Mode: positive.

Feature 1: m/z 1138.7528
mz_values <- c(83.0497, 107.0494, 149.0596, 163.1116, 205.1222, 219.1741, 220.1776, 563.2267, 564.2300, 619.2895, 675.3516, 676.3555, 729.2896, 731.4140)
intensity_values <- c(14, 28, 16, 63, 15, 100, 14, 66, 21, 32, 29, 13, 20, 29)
ion <- c("C5H7O+", "C7H7O+", "C9H9O2+", "C11H15O+", "C13H17O2+", "C15H23O+", NA, NA, NA, NA, "C40H51O9+", NA, "C41H45O12+", "C44H59O9+")
-> Tentative composition C69H104NO12+. tR 6.4 min.
Ranked candidates for C69H100O12 [M+NH4]+: CC(C)(C)c1cc(CCC(=O)OC(OC(=O)CCc2cc(C(C)(C)C)c(O)c(C(C)(C)C)c2)(OC(=O)CCc2cc(C(C)(C)C)c(O)c(C(C)(C)C)c2)OC(=O)CCc2cc(C(C)(C)C)c(O)c(C(C)(C)C)c2)cc(C(C)(C)C)c1O, p=11%; CC(C)(C)c1cc(CCC(=O)OCC(COC(=O)CCc2cc(C(C)(C)C)c(O)c(C(C)(C)C)c2)(COC(=O)CCc2cc(C(C)(C)C)c(O)c(C(C)(C)C)c2)COC(=O)CCc2cc(C(C)(C)C)c(O)c(C(C)(C)C)c2)ccc1O, p=9%; not listed, p=80%

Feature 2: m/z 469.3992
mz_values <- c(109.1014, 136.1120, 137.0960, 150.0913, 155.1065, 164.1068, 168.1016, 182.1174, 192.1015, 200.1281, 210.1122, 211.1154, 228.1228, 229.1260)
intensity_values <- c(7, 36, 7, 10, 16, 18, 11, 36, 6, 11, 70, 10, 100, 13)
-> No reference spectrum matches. Ranked ion formulas (unconfirmed): C27H53N2O4+ 0.74. If right, neutral C27H52N2O4, [M+H]+. If C27H53N2O4+: peaks explained: 228.1228 C11H18NO4+, 210.1122 C11H16NO3+, 200.1281 C10H18NO3+, 192.1015 C11H14NO2+, 182.1174 C10H16NO2+, 168.1016 C9H14NO2+, 164.1068 C10H14NO+, 155.1065 C9H15O2+, 150.0913 C9H12NO+, 137.0960 C9H13O+, 136.1120 C9H14N+, 109.1014 C8H13+. tR 6.0 min.

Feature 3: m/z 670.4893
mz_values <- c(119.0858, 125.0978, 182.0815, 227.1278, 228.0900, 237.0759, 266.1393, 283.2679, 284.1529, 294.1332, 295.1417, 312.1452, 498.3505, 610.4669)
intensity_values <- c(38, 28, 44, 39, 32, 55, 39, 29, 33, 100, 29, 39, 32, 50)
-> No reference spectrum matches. No confident formula. Fragments with one fitting formula: 119.0858 C9H11+. tR 6.1 min.

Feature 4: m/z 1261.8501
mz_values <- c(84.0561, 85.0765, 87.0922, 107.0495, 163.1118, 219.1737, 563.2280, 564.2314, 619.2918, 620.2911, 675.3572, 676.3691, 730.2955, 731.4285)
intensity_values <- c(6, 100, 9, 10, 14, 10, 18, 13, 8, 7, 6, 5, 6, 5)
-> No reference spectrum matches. No confident formula. Fragments with one fitting formula: 107.0495 C7H7O+, 87.0922 C4H11N2+, 85.0765 C4H9N2+. tR 6.9 min.

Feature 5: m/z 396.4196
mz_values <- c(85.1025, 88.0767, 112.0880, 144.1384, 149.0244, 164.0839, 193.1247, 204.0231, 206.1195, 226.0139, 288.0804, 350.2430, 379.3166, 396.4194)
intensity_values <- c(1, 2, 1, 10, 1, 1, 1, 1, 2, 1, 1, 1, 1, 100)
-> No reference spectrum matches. Ranked ion formulas (unconfirmed): C26H54NO+ 0.31. Fragments with one fitting formula: 88.0767 C4H10NO+. tR 7.1 min.

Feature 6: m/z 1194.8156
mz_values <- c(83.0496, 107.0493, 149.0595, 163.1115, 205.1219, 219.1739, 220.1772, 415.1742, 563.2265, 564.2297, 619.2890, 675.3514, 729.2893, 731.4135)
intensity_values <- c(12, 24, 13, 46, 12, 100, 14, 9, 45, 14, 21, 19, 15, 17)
ion <- c("C5H7O+", "C7H7O+ hydroxybenzyl", "C9H9O2+", "C11H15O+", "C13H17O2+", "C15H23O+ from *Cc1cc(C(C)(C)C)c(O)c(C(C)(C)C)c1", NA, "C23H27O7+", NA, NA, NA, "C40H51O9+", "C41H45O12+", "C44H59O9+")
-> Likely Antioxidant 1010, CC(C)(C)c1cc(CCC(=O)OCC(COC(=O)CCc2cc(C(C)(C)C)c(O)c(C(C)(C)C)c2)(COC(=O)CCc2cc(C(C)(C)C)c(O)c(C(C)(C)C)c2)COC(=O)CCc2cc(C(C)(C)C)c(O)c(C(C)(C)C)c2)cc(C(C)(C)C)c1O (C73H108O12, [M+NH4]+). tR 6.9 min.
Ranked candidates for C73H108O12 [M+NH4]+: Antioxidant 1010, CC(C)(C)c1cc(CCC(=O)OCC(COC(=O)CCc2cc(C(C)(C)C)c(O)c(C(C)(C)C)c2)(COC(=O)CCc2cc(C(C)(C)C)c(O)c(C(C)(C)C)c2)COC(=O)CCc2cc(C(C)(C)C)c(O)c(C(C)(C)C)c2)cc(C(C)(C)C)c1O, p=84%; not listed, p=16%

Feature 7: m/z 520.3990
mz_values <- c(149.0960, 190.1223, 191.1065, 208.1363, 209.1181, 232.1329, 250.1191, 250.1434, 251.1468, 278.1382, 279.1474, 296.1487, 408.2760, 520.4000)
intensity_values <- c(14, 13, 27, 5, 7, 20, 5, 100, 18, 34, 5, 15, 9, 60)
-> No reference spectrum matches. Ranked ion formulas (unconfirmed): C31H54NO5+ 0.78. If C31H54NO5+: fragments: 408.2760 C23H38NO5+, 296.1487 C15H22NO5+, 278.1382 C15H20NO4+, 250.1434 C14H20NO3+, 232.1329 C14H18NO2+, 209.1181 C12H17O3+, 191.1065 C12H15O2+, 190.1223 C12H16NO+, 149.0960 C10H13O+. tR 6.3 min.

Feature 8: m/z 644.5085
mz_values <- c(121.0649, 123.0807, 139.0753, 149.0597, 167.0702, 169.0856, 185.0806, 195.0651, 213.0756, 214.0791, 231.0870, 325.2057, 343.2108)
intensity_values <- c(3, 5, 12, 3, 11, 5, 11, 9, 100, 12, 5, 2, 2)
ion <- c(NA, "C8H11O+", "C8H11O2+", NA, "C9H11O3+", "C9H13O3+", "C9H13O4+", "C10H11O4+", "C10H13O5+", NA, "C10H15O6+", NA, NA)
-> Ion C36H70NO8+, likely [M+NH4]+ of C36H66O8; structure open. tR 6.7 min.

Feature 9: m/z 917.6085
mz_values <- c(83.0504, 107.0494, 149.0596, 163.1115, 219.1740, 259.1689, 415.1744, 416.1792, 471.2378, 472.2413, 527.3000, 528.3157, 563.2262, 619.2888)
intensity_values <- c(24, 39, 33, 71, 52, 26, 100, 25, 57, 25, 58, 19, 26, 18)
ion <- c(NA, "C7H7O+ hydroxybenzyl", "C9H9O2+", "C11H15O+", "C15H23O+ from *Cc1cc(C(C)(C)C)c(O)c(C(C)(C)C)c1", "C17H23O2+", "C23H27O7+", NA, "C27H35O7+", NA, "C31H43O7+", NA, "C32H35O9+", "C36H43O9+")
-> Likely CC(C)(C)c1cc(CCC(=O)OCC(CO)(COC(=O)CCc2cc(C(C)(C)C)c(O)c(C(C)(C)C)c2)COC(=O)CCc2cc(C(C)(C)C)c(O)c(C(C)(C)C)c2)cc(C(C)(C)C)c1O (C56H84O10, [M+H]+). tR 6.1 min.
Ranked candidates for C56H84O10 [M+H]+: CC(C)(C)c1cc(CCC(=O)OCC(CO)(COC(=O)CCc2cc(C(C)(C)C)c(O)c(C(C)(C)C)c2)COC(=O)CCc2cc(C(C)(C)C)c(O)c(C(C)(C)C)c2)cc(C(C)(C)C)c1O, p=72%; not listed, p=28%

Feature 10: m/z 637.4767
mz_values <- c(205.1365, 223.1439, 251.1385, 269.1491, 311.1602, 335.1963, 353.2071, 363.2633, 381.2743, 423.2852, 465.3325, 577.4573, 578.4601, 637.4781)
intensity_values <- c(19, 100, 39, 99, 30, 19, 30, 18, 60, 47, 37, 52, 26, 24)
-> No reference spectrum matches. No confident formula. Losses from the precursor: C2H4O2 to 577.4573. tR 6.1 min.

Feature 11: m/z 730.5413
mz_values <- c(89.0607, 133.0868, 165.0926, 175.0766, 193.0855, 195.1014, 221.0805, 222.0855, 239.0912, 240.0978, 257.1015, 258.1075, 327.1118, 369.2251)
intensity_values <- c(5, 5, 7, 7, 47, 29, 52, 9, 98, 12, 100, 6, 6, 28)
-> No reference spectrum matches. No confident formula. Fragments with one fitting formula: 133.0868 C6H13O3+, 89.0607 C4H9O2+. tR 6.6 min.

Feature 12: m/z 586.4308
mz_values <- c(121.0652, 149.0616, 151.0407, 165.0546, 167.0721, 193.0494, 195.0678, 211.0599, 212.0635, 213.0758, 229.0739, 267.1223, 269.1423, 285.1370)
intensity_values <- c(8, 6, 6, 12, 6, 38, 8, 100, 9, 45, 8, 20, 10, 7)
ion <- c("C8H9O+", NA, NA, "C9H9O3+", NA, "C10H9O4+", NA, "C10H11O5+", NA, "C10H13O5+", NA, "C14H19O5+", "C17H19NO2+•", NA)
-> Tentative composition C32H60NO8+. tR 6.2 min.

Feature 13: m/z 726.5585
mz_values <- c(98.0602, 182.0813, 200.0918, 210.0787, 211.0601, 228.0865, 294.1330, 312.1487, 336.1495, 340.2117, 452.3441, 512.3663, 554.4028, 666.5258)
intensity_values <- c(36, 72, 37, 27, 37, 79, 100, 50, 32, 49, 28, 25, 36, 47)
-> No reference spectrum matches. No confident formula. tR 6.6 min.

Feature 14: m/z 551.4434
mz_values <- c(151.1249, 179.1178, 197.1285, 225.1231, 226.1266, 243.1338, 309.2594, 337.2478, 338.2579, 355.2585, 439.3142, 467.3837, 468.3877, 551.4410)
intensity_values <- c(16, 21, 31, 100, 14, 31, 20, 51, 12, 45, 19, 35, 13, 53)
ion <- c(NA, "C10H15N2O+", "C10H17N2O2+", "C11H17N2O3+", NA, "C11H19N2O4+", NA, "C19H33N2O3+", "C19H34N2O3+•", "C19H35N2O4+", NA, "C27H51N2O4+ (loss of C5H8O)", NA, "C32H59N2O5+ (precursor)")
-> Tentative composition C32H59N2O5+. Class: Carboxylic acids and derivatives. tR 6.1 min.

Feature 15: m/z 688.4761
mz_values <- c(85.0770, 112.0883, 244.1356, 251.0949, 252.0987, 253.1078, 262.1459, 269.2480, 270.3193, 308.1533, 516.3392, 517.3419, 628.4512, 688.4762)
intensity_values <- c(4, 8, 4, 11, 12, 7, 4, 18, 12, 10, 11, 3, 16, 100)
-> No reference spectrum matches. No confident formula. Fragments with one fitting formula: 85.0770 C4H9N2+. tR 6.2 min.

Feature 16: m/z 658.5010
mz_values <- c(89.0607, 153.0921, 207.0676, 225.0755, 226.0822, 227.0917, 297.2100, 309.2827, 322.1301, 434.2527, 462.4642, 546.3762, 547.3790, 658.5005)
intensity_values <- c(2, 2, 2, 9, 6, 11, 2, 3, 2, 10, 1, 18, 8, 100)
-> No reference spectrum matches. No confident formula. Fragments with one fitting formula: 153.0921 C9H13O2+, 89.0607 C4H9O2+. tR 6.9 min.

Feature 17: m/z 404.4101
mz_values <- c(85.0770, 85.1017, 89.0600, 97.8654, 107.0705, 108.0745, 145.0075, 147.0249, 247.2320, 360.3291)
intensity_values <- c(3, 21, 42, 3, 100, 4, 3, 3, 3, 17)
ion <- c(NA, "C6H13+", NA, NA, "C4H11O3+", NA, NA, NA, NA, NA)
-> Ion C24H54NO3+, likely [M+NH4]+ of C24H50O3; structure open. tR 6.9 min.
Ranked candidates for C24H50O3 [M+NH4]+: 2-(2-icosoxyethoxy)ethanol, CCCCCCCCCCCCCCCCCCCCOCCOCCO, p=43%; 1-[2-(2-decoxyethoxy)ethoxy]decane, CCCCCCCCCCOCCOCCOCCCCCCCCCC, p=10%; CC(C)CCCC(C)CCOCCOCCOCCC(C)CCCC(C)C, p=3%; not listed, p=44%

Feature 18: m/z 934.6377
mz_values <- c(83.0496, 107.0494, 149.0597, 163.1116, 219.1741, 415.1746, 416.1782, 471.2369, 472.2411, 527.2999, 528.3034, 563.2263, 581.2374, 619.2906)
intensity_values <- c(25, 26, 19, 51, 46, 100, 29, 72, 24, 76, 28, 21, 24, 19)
ion <- c("C5H7O+", "C7H7O+ hydroxybenzyl", "C9H9O2+", "C11H15O+", "C15H23O+ from *Cc1cc(C(C)(C)C)c(O)c(C(C)(C)C)c1", "C23H27O7+", NA, "C27H35O7+", NA, "C31H43O7+", NA, NA, "C32H37O10+", NA)
-> Likely CC(C)(C)c1cc(CCC(=O)OCC(CO)(COC(=O)CCc2cc(C(C)(C)C)c(O)c(C(C)(C)C)c2)COC(=O)CCc2cc(C(C)(C)C)c(O)c(C(C)(C)C)c2)cc(C(C)(C)C)c1O (C56H84O10, [M+NH4]+). tR 6.2 min.
Ranked candidates for C56H84O10 [M+NH4]+: CC(C)(C)c1cc(CCC(=O)OCC(CO)(COC(=O)CCc2cc(C(C)(C)C)c(O)c(C(C)(C)C)c2)COC(=O)CCc2cc(C(C)(C)C)c(O)c(C(C)(C)C)c2)cc(C(C)(C)C)c1O, p=75%; not listed, p=25%

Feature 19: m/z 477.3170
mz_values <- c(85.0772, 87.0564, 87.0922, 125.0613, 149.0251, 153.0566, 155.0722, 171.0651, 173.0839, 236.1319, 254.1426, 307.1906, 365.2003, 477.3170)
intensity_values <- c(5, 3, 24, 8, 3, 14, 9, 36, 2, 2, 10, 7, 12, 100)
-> The ion is C26H46NaO6+. Another ion of the same compound would help confirm this. tR 6.0 min.

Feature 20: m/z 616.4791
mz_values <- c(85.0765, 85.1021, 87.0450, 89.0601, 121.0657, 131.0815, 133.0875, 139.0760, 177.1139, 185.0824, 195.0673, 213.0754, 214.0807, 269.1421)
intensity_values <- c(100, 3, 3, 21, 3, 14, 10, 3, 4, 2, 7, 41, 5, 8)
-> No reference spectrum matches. No confident formula. Fragments with one fitting formula: 131.0815 C5H11N2O2+, 89.0601 C4H9O2+, 85.0765 C4H9N2+. Commonly read as 89.0601 (polyethylene glycol unit), though other structures fit. tR 6.2 min.

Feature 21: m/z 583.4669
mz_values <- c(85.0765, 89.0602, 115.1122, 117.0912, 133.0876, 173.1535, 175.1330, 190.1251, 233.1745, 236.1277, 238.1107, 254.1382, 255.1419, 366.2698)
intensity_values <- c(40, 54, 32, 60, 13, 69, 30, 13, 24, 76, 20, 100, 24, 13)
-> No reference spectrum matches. No confident formula. Fragments with one fitting formula: 115.1122 C7H15O+, 89.0602 C4H9O2+, 85.0765 C4H9N2+. Commonly read as 89.0602 (polyethylene glycol unit), though other structures fit. tR 6.0 min.

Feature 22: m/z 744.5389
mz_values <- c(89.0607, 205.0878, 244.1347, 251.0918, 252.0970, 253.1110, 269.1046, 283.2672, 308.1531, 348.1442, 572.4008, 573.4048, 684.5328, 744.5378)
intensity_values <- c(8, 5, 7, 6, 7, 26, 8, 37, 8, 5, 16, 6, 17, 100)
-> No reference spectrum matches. No confident formula. Fragments with one fitting formula: 89.0607 C4H9O2+. Commonly read as 89.0607 (polyethylene glycol unit), though other structures fit. tR 6.7 min.

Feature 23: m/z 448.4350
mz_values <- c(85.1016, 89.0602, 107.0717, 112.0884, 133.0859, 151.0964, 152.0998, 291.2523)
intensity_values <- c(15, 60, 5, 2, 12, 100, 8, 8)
ion <- c("C6H13+", NA, NA, NA, NA, "C6H15O4+", NA, "C16H35O4+")
-> Ion C26H58NO4+, likely [M+NH4]+ of C26H54O4; structure open. Class: Organooxygen compounds. tR 6.7 min.
Ranked candidates for C26H54O4 [M+NH4]+: 2-[2-(2-icosoxyethoxy)ethoxy]ethanol, CCCCCCCCCCCCCCCCCCCCOCCOCCOCCO, p=30%; 1-[2-[2-(2-decoxyethoxy)ethoxy]ethoxy]decane, CCCCCCCCCCOCCOCCOCCOCCCCCCCCCC, p=30%; CC(C)CCCC(C)CCCC(C)CCCC(C)CCOCCOCCOCCO, p=5%; CC(C)CCCC(C)CCOCCOCCOCCOCCC(C)CCCC(C)C, p=4%; not listed, p=31%

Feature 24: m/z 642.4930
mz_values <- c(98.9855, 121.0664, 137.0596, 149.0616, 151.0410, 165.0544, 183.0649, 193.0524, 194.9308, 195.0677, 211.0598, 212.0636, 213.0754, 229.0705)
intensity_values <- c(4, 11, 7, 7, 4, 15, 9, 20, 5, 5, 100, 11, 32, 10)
ion <- c(NA, NA, "C8H9O2+", NA, NA, "C9H9O3+", "C9H11O4+", "C13H7NO+•", NA, NA, "C10H11O5+", NA, "C10H13O5+", "C10H13O6+")
-> Tentatively 4,6-bis(tridecoxycarbonyl)cyclohexane-1,3-dicarboxylic acid, CCCCCCCCCCCCCOC(=O)C1CC(C(=O)OCCCCCCCCCCCCC)C(C(=O)O)CC1C(=O)O or a related isomer (C36H64O8, [M+NH4]+). Class: Carboxylic acids and derivatives. tR 6.8 min.

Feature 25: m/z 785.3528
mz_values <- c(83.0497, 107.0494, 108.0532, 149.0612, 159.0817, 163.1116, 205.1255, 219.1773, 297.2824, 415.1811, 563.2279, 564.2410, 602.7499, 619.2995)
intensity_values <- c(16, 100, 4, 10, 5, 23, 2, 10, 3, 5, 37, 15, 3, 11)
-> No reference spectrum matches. No confident formula. Fragments with one fitting formula: 107.0494 C7H7O+, 83.0497 C5H7O+. tR 7.0 min.

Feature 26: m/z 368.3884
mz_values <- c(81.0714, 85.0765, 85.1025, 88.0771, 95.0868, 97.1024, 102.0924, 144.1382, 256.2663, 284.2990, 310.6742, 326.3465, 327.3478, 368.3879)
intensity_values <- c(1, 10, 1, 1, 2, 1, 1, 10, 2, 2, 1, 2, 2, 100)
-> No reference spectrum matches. No confident formula. Fragments with one fitting formula: 102.0924 C5H12NO+, 85.0765 C4H9N2+. tR 6.5 min.

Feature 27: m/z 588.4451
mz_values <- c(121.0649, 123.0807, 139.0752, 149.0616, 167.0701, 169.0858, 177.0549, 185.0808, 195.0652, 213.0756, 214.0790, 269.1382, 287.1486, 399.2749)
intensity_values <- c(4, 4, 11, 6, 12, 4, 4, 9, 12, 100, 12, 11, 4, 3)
ion <- c("C8H9O+", "C8H11O+", "C8H11O2+", NA, "C9H11O3+", NA, "C10H9O3+", "C9H13O4+", "C10H11O4+", "C10H13O5+", NA, "C14H21O5+", "C14H23O6+", NA)
-> Ion C32H62NO8+, likely [M+NH4]+ of C32H58O8; structure open. Class: Carboxylic acids and derivatives. tR 6.2 min.
Ranked candidates for C32H58O8 [M+NH4]+: tris(2-ethylhexyl) 2-acetyloxypropane-1,2,3-tricarboxylate, CCCCC(CC)COC(=O)CC(CC(=O)OCC(CC)CCCC)(OC(C)=O)C(=O)OCC(CC)CCCC, p=27%; not listed, p=73%

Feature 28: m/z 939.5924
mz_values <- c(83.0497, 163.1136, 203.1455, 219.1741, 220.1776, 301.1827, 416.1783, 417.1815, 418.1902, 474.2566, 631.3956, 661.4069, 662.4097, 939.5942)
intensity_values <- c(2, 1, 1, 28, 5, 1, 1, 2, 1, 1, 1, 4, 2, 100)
ion <- c("C5H7O+", NA, NA, "C15H23O+", NA, NA, NA, "C28H26NaO2+", NA, NA, "C38H56NaO6+", "C39H58NaO7+", NA, "C56H84NaO10+ (precursor)")
-> Ion C56H84NaO10+, likely [M+Na]+ of C56H84O10; structure open. tR 6.1 min.
Ranked candidates for C56H84O10 [M+Na]+: CC(C)(C)c1cc(CCC(=O)OCC(CO)(COC(=O)CCc2cc(C(C)(C)C)c(O)c(C(C)(C)C)c2)COC(=O)CCc2cc(C(C)(C)C)c(O)c(C(C)(C)C)c2)cc(C(C)(C)C)c1O, p=50%; not listed, p=50%

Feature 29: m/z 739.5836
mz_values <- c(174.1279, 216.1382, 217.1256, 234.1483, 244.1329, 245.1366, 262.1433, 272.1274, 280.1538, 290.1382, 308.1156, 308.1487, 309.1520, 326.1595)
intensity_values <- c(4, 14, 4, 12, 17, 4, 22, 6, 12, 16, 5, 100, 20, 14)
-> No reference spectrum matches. Ranked ion formulas (unconfirmed): C42H79N2O8+ 0.12. tR 6.8 min.

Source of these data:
Mass spectrometer: Orbitrap (Q-Exactive)
Study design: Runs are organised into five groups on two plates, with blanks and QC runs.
Sample: run type: blank
